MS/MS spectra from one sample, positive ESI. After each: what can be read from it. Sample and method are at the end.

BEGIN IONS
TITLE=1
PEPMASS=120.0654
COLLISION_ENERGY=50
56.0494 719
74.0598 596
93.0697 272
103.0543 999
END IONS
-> The ion is C4H10NO3+. Likely class: Carboxylic acids and derivatives. It comes off at 10.4 min.
Peaks:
  74.0598 C3H8NO+
  56.0494 C3H6N+

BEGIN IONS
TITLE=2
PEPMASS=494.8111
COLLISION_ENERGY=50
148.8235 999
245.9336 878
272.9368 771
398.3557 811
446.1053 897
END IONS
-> Likely inorganic or metal-containing ion. It comes off at 10.4 min.

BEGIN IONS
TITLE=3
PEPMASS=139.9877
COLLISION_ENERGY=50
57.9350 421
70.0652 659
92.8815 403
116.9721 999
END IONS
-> Likely inorganic or metal-containing ion. The spectrum may be mixed. It comes off at 10.4 min.

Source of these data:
Instrument: Thermo Orbitrap Exploris 240
Sample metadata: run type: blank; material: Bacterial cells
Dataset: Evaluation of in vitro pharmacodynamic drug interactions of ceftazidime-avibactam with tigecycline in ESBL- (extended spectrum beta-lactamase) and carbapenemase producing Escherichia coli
